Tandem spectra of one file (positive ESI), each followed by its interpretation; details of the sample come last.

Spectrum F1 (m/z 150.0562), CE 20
78.033 (0.17) <C5H4N+ (C3H4O2 lost)>; 80.050 (0.16) <C5H6N+ (C3H2O2 lost)>; 86.060 (1.00); 92.050 (0.50) <C6H6N+ (C2H2O2 lost)>; 96.044 (0.19) <C5H6NO+ (C3H2O lost)>
104.049 (0.60) <C7H6N+ (CH2O2 lost)>; 108.045 (0.40) <C6H6NO+ (C2H2O lost)>; 132.045 (0.74) <C8H6NO+ (H2O lost)>; 136.039 (0.97) <C7H6NO2+ (CH2 lost)>; 150.056 (0.37) <precursor>
Annotation: Ion formula probably C8H8NO2+. (p = 0.51). RT 299 s.

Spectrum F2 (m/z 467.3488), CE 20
76.040 (0.06) <C2H6NO2+>; 299.140 (0.09); 325.117 (0.09); 339.267 (0.12); 412.284 (0.07)
414.300 (1.00) <C26H40NO3+ (2 H2O + NH3 lost)>; 415.305 (0.33); 416.310 (0.06); 429.165 (0.05); 430.297 (0.11)
432.313 (0.52) <C26H42NO4+ (H2O + NH3 lost)>; 433.315 (0.14); 448.303 (0.08); 450.324 (0.30) <C26H44NO5+ (NH3 lost)>; 451.327 (0.06)
Annotation: C26H47N2O5+; most likely C26H43NO5 as [M+NH4]+. No structure assigned. Likely class: Steroids and steroid derivatives. (p = 0.95). RT 226 s.
Possible structures for C26H43NO5 [M+NH4]+ (probability): 0.24 Glycohyodeoxycholic acid, CC(CCC(=O)NCC(=O)O)C1CCC2C3CC(O)C4CC(O)CCC4(C)C3CCC12C; 0.23 glycodeoxycholic acid, CC(CCC(=O)NCC(=O)O)C1CCC2C3CCC4CC(O)CCC4(C)C3CC(O)C12C; 0.53 something else

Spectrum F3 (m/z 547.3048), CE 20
321.257 (0.02); 339.268 (0.05); 414.301 (1.00); 415.305 (0.27); 416.309 (0.05)
432.311 (0.33); 433.316 (0.08); 449.340 (0.10) <C26H45N2O4+ (H2O4S lost)>; 450.326 (0.05) <C26H44NO5+ (H3NO3S lost)>; 451.331 (0.02)
512.269 (0.05) <C26H42NO7S+ (H2O + NH3 lost)>; 513.276 (0.03); 547.308 (0.09) <precursor>
Annotation: C26H47N2O8S+; most likely C26H43NO8S as [M+NH4]+. No structure assigned. Likely class: Steroids and steroid derivatives. (p = 0.79). RT 286 s.
Possible structures for C26H43NO8S [M+NH4]+ (probability): 0.06 CC(CCC(=O)NCC(=O)O)C1CCC2C3C(O)CC4CC(OS(=O)(=O)O)CCC4(C)C3CCC12C; 0.05 glycochenodeoxycholic acid 7-sulfate, CC(CCC(=O)NCC(=O)O)C1CCC2C3C(OS(=O)(=O)O)CC4CC(O)CCC4(C)C3CCC12C; 0.04 glycodeoxycholic acid 3-sulfate, CC(CCC(=O)NCC(=O)O)C1CCC2C3CCC4CC(OS(=O)(=O)O)CCC4(C)C3CC(O)C12C; 0.85 something else

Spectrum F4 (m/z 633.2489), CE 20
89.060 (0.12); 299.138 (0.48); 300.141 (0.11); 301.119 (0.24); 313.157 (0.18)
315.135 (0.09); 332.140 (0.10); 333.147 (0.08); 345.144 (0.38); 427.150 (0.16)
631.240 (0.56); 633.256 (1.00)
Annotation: By mass alone: 89.060 C4H9O2+. No confident formula. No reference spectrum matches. RT 203 s.

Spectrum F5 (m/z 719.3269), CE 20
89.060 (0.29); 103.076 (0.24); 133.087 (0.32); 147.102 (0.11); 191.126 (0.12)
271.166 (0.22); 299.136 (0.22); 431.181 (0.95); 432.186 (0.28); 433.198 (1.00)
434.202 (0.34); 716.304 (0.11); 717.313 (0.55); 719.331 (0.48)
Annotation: By mass alone: 89.060 C4H9O2+. Formula candidates: C35H52NaO14+, score 0.09. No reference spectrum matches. RT 236 s.

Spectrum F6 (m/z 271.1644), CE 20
84.044 (0.37) <C4H6NO+ (C9H17NO3 lost)>; 89.059 (0.51) <C4H9O2+ (C9H14N2O2 lost)>; 103.039 (0.89) <C4H7O3+ (C9H16N2O lost)>; 130.050 (1.00) <C5H8NO3+ (C8H15NO lost)>; 133.086 (0.48) <C6H13O3+ (C7H10N2O lost)>
Annotation: C13H23N2O4+; most likely C13H22N2O4 as [M+H]+. No structure assigned. Likely class: Carboxylic acids and derivatives. This scan alone may not settle the call. (p = 0.73). RT 291 s.

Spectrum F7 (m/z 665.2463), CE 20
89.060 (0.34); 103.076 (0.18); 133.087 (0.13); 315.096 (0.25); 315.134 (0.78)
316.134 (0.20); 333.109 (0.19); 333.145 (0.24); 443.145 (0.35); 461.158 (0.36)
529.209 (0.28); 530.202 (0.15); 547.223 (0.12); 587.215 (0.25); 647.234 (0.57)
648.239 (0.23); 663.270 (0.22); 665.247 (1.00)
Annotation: Neutral losses: H2O to 647.234. Formula candidates: C36H43O8P2+, score 0.52; C33H37N4O11+, score 0.20. If right, neutral C36H42O8P2, [M+H]+. Under C36H43O8P2+: fragments: 647.234 C36H41O7P2+, 587.215 C34H37O5P2+, 443.145 C27H24O4P+, 103.076 C5H11O2+. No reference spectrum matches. RT 222 s.

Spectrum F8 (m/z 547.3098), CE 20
104.107 (0.11) <C5H14NO+>; 184.074 (0.10); 414.301 (1.00) <C23H44NO3S+ (C3H3NO5 lost)>; 415.303 (0.26); 432.313 (0.35) <C23H46NO4S+ (C3HNO4 lost)>
449.335 (0.11); 545.352 (0.13)
Annotation: Ion formula probably C26H47N2O8S+. Likely class: Steroids and steroid derivatives. This scan alone may not settle the call. (p = 0.72). RT 270 s.
Possible structures for C26H43NO8S [M+NH4]+ (probability): 0.04 CC(CCC(=O)NCC(=O)O)C1CCC2C3C(O)CC4CC(OS(=O)(=O)O)CCC4(C)C3CCC12C; 0.03 glycochenodeoxycholic acid 7-sulfate, CC(CCC(=O)NCC(=O)O)C1CCC2C3C(OS(=O)(=O)O)CC4CC(O)CCC4(C)C3CCC12C; 0.03 glycodeoxycholic acid 3-sulfate, CC(CCC(=O)NCC(=O)O)C1CCC2C3CCC4CC(OS(=O)(=O)O)CCC4(C)C3CC(O)C12C; 0.90 something else

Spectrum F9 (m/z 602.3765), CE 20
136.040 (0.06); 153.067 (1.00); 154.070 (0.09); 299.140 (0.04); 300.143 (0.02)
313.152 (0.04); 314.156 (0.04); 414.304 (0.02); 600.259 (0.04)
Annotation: No confident formula. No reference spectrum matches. RT 269 s.

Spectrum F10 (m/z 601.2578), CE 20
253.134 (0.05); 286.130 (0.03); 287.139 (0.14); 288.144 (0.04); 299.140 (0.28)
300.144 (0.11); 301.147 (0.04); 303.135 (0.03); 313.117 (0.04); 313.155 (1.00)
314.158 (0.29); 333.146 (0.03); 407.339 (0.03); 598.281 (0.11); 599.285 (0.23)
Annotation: Formula candidates: C22H41N4O15+, score 0.14. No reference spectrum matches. RT 211 s.

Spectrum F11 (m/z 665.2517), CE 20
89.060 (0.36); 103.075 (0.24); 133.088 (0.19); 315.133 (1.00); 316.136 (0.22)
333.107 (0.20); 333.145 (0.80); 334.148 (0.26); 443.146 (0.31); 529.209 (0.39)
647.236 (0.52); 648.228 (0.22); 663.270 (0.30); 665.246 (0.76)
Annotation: Neutral losses: NH3 to 648.228. By mass alone: 89.060 C4H9O2+. Formula candidates: C38H37N2O9+, score 0.14. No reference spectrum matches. RT 212 s.

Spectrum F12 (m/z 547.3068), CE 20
76.040 (0.02); 158.082 (0.01); 201.162 (0.01); 321.258 (0.02); 339.269 (0.04)
414.301 (1.00) <C23H44NO3S+ (C3H3NO5 lost)>; 415.304 (0.28); 416.308 (0.05); 432.312 (0.32); 433.315 (0.09)
434.319 (0.02); 449.337 (0.09) <C26H45N2O4+ (H2O4S lost)>; 450.324 (0.05) <C26H44NO5+ (H3NO3S lost)>; 451.330 (0.01); 467.350 (0.02)
512.271 (0.02); 547.305 (0.06) <precursor>
Annotation: C26H47N2O8S+; most likely C26H43NO8S as [M+NH4]+. No structure assigned. Likely class: Steroids and steroid derivatives. (p = 0.79). RT 298 s.
Possible structures for C26H43NO8S [M+NH4]+ (probability): 0.06 CC(CCC(=O)NCC(=O)O)C1CCC2C3C(O)CC4CC(OS(=O)(=O)O)CCC4(C)C3CCC12C; 0.05 glycochenodeoxycholic acid 7-sulfate, CC(CCC(=O)NCC(=O)O)C1CCC2C3C(OS(=O)(=O)O)CC4CC(O)CCC4(C)C3CCC12C; 0.04 glycodeoxycholic acid 3-sulfate, CC(CCC(=O)NCC(=O)O)C1CCC2C3CCC4CC(OS(=O)(=O)O)CCC4(C)C3CC(O)C12C; 0.85 something else

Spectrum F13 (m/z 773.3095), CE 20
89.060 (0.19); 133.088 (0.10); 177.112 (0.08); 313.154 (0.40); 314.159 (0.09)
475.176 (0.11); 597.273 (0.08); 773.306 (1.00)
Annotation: Neutral losses: C6H8O6 to 597.273. By mass alone: 89.060 C4H9O2+. No confident formula. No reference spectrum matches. RT 229 s.

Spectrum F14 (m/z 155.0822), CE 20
67.029 (0.13) <C3H3N2+ (C4H8O2 lost)>; 69.058 (0.02); 70.065 (0.22) <C4H8N+ pyrrolinium (proline/pyrrolidine immonium)>; 82.065 (0.32) <C5H8N+ (C2H3NO2 lost)>; 98.984 (0.02)
100.076 (0.32) <C5H10NO+ (C2HNO lost)>; 101.080 (0.02); 109.076 (1.00) <C6H9N2+ (CH2O2 lost)>; 110.080 (0.07); 128.071 (0.63) <C6H10NO2+ (HCN lost)>
129.075 (0.06); 155.083 (0.03) <precursor>
Annotation: [M+H]+ of C7H10N2O2, probably 1-(cyanomethyl)pyrrolidine-2-carboxylic acid, N#CCN1CCCC1C(=O)O. Likely class: Carboxylic acids and derivatives. (p = 0.72). RT 246 s.
Possible structures for C7H10N2O2 [M+H]+ (probability): 0.72 1-(cyanomethyl)pyrrolidine-2-carboxylic acid, N#CCN1CCCC1C(=O)O; 0.28 something else

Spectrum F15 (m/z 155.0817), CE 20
67.029 (0.10) <C3H3N2+ (C4H8O2 lost)>; 70.065 (0.19) <C4H8N+ pyrrolinium (proline/pyrrolidine immonium)>; 82.065 (0.33) <C5H8N+ (C2H3NO2 lost)>; 100.075 (0.33) <C5H10NO+ (C2HNO lost)>; 109.076 (1.00) <C6H9N2+ (CH2O2 lost)>
110.080 (0.06); 128.071 (0.73) <C6H10NO2+ (HCN lost)>
Annotation: [M+H]+ of C7H10N2O2, probably 1-(cyanomethyl)pyrrolidine-2-carboxylic acid, N#CCN1CCCC1C(=O)O. Likely class: Carboxylic acids and derivatives. (p = 0.72). RT 231 s.
Possible structures for C7H10N2O2 [M+H]+ (probability): 0.72 1-(cyanomethyl)pyrrolidine-2-carboxylic acid, N#CCN1CCCC1C(=O)O; 0.28 something else

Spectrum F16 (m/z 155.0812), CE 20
67.029 (0.10) <C3H3N2+ (C4H8O2 lost)>; 69.057 (0.03); 70.065 (0.18) <C4H8N+ pyrrolinium (proline/pyrrolidine immonium)>; 82.065 (0.24) <C5H8N+ (C2H3NO2 lost)>; 98.985 (0.02)
100.076 (0.32) <C5H10NO+ (C2HNO lost)>; 109.076 (1.00) <C6H9N2+ (CH2O2 lost)>; 110.079 (0.06); 128.071 (0.62) <C6H10NO2+ (HCN lost)>; 129.074 (0.05)
155.083 (0.03) <precursor>
Annotation: [M+H]+ of C7H10N2O2, probably 1-(cyanomethyl)pyrrolidine-2-carboxylic acid, N#CCN1CCCC1C(=O)O. Likely class: Carboxylic acids and derivatives. (p = 0.72). RT 243 s.
Possible structures for C7H10N2O2 [M+H]+ (probability): 0.72 1-(cyanomethyl)pyrrolidine-2-carboxylic acid, N#CCN1CCCC1C(=O)O; 0.28 something else

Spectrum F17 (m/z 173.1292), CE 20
72.044 (0.21) <C3H6NO+ (C5H11NO lost)>; 72.080 (0.56) <C4H10N+ (C4H7NO2 lost)>; 114.092 (1.00) <C6H12NO+ (C2H5NO lost)>; 131.119 (0.44) <C6H15N2O+ (C2H2O lost)>
Annotation: C8H17N2O2+; most likely C8H16N2O2 as [M+H]+. No structure assigned. Likely class: Carboxylic acids and derivatives. (p = 0.82). RT 225 s.

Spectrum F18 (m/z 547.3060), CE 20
76.040 (0.02); 158.083 (0.01); 175.148 (0.01); 201.164 (0.01); 321.256 (0.01)
339.267 (0.04); 340.274 (0.02); 414.301 (1.00) <C23H44NO3S+ (C3H3NO5 lost)>; 415.305 (0.23); 416.307 (0.04)
432.312 (0.34) <C23H46NO4S+ (C3HNO4 lost)>; 433.316 (0.09); 434.321 (0.01); 449.338 (0.09) <C26H45N2O4+ (H2O4S lost)>; 450.329 (0.04)
451.326 (0.02); 467.354 (0.02); 512.267 (0.03); 513.272 (0.01); 530.275 (0.01)
547.305 (0.06) <precursor>
Annotation: C26H47N2O8S+; most likely C26H43NO8S as [M+NH4]+. No structure assigned. Likely class: Steroids and steroid derivatives. (p = 0.79). RT 296 s.
Possible structures for C26H43NO8S [M+NH4]+ (probability): 0.06 CC(CCC(=O)NCC(=O)O)C1CCC2C3C(O)CC4CC(OS(=O)(=O)O)CCC4(C)C3CCC12C; 0.05 glycochenodeoxycholic acid 7-sulfate, CC(CCC(=O)NCC(=O)O)C1CCC2C3C(OS(=O)(=O)O)CC4CC(O)CCC4(C)C3CCC12C; 0.04 glycodeoxycholic acid 3-sulfate, CC(CCC(=O)NCC(=O)O)C1CCC2C3CCC4CC(OS(=O)(=O)O)CCC4(C)C3CC(O)C12C; 0.85 something else

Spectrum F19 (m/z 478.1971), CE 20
299.139 (0.19); 450.203 (0.24) <C21H24N9O3+ (CO lost)>; 460.184 (0.17) <C22H22N9O3+ (H2O lost)>; 478.198 (1.00) <precursor>
Annotation: Ion formula probably C22H24N9O4+. This ion alone may not settle the call. (p = 0.69). RT 282 s.

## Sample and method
Source: Homo sapiens
Instrument: Bruker Impact II QqTOF
Material: serum
Method: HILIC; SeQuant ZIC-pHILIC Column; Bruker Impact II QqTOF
Clinical group: decompensated NAFLD-related cirrhosis
Sample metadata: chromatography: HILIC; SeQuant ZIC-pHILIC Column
Study: Cirrhosis-related metabolomics study
Repository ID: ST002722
